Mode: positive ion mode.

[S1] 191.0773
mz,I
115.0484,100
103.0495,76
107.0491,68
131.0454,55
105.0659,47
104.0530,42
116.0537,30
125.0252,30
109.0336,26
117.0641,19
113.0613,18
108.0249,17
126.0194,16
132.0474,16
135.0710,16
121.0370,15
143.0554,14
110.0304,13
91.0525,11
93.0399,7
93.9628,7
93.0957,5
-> Fragments with one fitting formula: 115.0484 C4H7N2O2+. Ranked ion formulas (unconfirmed): C5H11N4O4+ (63% of fragment height). RT = 231 s

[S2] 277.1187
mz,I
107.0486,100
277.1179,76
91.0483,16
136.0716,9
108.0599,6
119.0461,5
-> [M+H]+ of C14H16N2O4; a weak lead is cyclo(3-Hydroxy-Pro-Tyr), O=C1NC(Cc2ccc(O)cc2)C(=O)N2CC(O)CC12 or something close to it. Likely class: Carboxylic acids and derivatives. Estimated probability 0.52. RT = 276 s.
Structure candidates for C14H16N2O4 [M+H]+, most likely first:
- cyclo(3-Hydroxy-Pro-Tyr), O=C1NC(Cc2ccc(O)cc2)C(=O)N2CC(O)CC12 0.43
- none of these 0.57
Peak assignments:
- m/z 91.0483 C2H7N2O2+
- m/z 107.0486 C7H7O+
- m/z 119.0461 C3H7N2O3+

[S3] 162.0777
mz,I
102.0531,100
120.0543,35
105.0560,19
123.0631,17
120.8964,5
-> Tentative composition C6H12NO4+. Estimated probability 0.51. RT = 166 s.
Peak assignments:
- m/z 102.0531 C4H8NO2+
- m/z 105.0560 C4H9O3+
- m/z 123.0631 C4H11O4+

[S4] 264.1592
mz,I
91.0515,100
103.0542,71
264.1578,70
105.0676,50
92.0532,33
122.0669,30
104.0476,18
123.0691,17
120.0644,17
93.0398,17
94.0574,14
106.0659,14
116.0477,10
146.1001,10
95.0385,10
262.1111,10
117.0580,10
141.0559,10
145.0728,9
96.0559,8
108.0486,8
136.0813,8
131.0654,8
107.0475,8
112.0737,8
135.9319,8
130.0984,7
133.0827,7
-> Tentative composition C15H22NO3+. Estimated probability 0.58. RT = 314 s.
Peak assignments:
- m/z 103.0542 C8H7+
- m/z 104.0476 C7H6N+
- m/z 105.0676 C8H9+
- m/z 106.0659 C7H8N+
- m/z 107.0475 C7H7O+
- m/z 112.0737 C6H10NO+
- m/z 116.0477 C8H6N+
- m/z 120.0644 C4H10NO3+
- m/z 264.1578 precursor

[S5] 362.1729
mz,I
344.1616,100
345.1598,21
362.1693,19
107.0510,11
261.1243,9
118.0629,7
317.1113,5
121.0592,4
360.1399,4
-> Mass differences fit H2O to 344.1616. Ranked ion formulas (unconfirmed): C15H28N3O5S+ (84% of fragment height). RT = 324 s

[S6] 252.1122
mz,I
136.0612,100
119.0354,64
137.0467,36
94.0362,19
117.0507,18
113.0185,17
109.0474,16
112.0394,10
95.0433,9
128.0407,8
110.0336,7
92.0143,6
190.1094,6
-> Fragments with one fitting formula: 109.0474 C3H9O4+. RT = 163 s

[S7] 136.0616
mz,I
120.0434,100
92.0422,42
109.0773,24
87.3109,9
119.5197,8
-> Tentative composition C5H6N5+. Estimated probability 0.89. RT = 278 s

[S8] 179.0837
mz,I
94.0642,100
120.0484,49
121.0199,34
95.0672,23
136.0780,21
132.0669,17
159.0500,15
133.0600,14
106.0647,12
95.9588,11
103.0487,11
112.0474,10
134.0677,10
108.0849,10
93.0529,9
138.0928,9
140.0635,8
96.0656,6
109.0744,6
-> Mass differences fit HNCO to 136.0780. RT = 275 s

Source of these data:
Organism or sample type: Bacteria (unidentified marine isolate)
MS platform: micrOTOF-Q II
Sample metadata: method: C18 reverse phase, ESI positive, micrOTOF-Q II; insecticidal activity class: B; medium: A1 liquid medium; material: bacterial culture extract; extract: ethyl acetate
Project: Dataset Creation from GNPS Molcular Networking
Keywords: Marine, Bacteria
